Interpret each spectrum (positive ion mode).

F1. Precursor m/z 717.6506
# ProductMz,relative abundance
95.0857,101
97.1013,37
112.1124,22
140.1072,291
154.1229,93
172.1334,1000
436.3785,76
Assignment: Formula candidates: C45H85N2O4+ (score 0.90, explains 97%). Assuming C45H85N2O4+: peaks explained: 436.3785 C27H50NO3+, 172.1334 C9H18NO2+, 154.1229 C9H16NO+, 140.1072 C8H14NO+, 95.0857 C7H11+. Retention time: 732 s.

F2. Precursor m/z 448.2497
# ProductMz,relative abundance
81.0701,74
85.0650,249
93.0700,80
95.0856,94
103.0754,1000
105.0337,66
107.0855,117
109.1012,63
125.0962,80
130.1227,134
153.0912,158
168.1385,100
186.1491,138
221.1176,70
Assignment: Fragments with one fitting formula: 168.1385 C10H18NO+, 153.0912 C9H13O2+, 130.1227 C7H16NO+, 125.0962 C8H13O+, 109.1012 C8H13+, 107.0855 C8H11+, 103.0754 C5H11O2+, 95.0856 C7H11+, 93.0700 C7H9+, 85.0650 C5H9O+, 81.0701 C6H9+. Formula candidates: C28H34NO4+ (score 0.12, explains 96%). Retention time: 644 s.

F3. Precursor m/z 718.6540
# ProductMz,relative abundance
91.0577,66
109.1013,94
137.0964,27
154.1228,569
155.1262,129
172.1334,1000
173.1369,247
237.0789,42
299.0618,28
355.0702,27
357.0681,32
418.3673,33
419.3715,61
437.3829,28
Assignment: Fragments with one fitting formula: 172.1334 C9H18NO2+, 154.1228 C9H16NO+, 109.1013 C8H13+. Formula candidates: C46H88NO2S+ (score 0.26, explains 62%). Retention time: 690 s.

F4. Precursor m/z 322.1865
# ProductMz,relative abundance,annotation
99.0441,85,C5H7O2+
107.0855,64,C8H11+
113.0596,79,C6H9O2+
115.0755,91,C6H11O2+
123.0804,67,C8H11O+ (C6H17NO6 lost)
157.0498,1000,C7H9O4+ (C7H19NO3 lost)
203.0915,245,C9H15O5+ (C5H13NO2 lost)
261.9729,136,
287.1298,84,
287.1656,113,
289.9679,164,
304.1598,60,
305.1395,125,
305.1759,95,
Assignment: Ion C14H28NO7+, likely [M+NH4]+ of C14H24O7; structure open. Estimated probability 0.87. Retention time: 421 s.

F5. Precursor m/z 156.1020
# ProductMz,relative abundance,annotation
83.0857,198,C6H11+ (C2H3NO2 lost)
86.0966,72,C5H12N+ (C3H2O2 lost)
93.0700,107,C7H9+ (CH5NO2 lost)
95.0856,56,C7H11+ (CH3NO2 lost)
97.0649,1000,C6H9O+ (C2H5NO lost)
110.0966,80,C7H12N+ (CH2O2 lost)
111.0806,276,C7H11O+ (CH3NO lost)
114.0551,80,C5H8NO2+ (C3H6 lost)
121.0649,51,C8H9O+ (H2O + NH3 lost)
128.1071,88,C7H14NO+ (CO lost)
138.0009,48,
138.0913,103,C8H12NO+ (H2O lost)
139.0755,286,C8H11O2+ (NH3 lost)
156.1016,293,precursor
Assignment: [M+H]+ of C8H13NO2; best candidate, uncertain: Bemegride, CCC1(C)CC(=O)NC(=O)C1. Estimated probability 0.60. Retention time: 181 s.
Structure candidates for C8H13NO2 [M+H]+, most likely first: 0.60 Bemegride, CCC1(C)CC(=O)NC(=O)C1; 0.07 4-propan-2-ylpiperidine-2,6-dione, CC(C)C1CC(=O)NC(=O)C1; 0.04 3-ethyl-4-methylpiperidine-2,6-dione, CCC1C(=O)NC(=O)CC1C; 0.03 4,4-dimethylazepane-2,7-dione, CC1(C)CCC(=O)NC(=O)C1; 0.26 something else

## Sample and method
Source given for the study: environmental samples
Acquired on: Q Exactive
Study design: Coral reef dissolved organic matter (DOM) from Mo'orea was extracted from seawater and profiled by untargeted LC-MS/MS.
Setting: coral reef, Mo'orea
Material: seawater DOM (PPL extract)
Method: Q Exactive LC-MS/MS, PPL extract
Title: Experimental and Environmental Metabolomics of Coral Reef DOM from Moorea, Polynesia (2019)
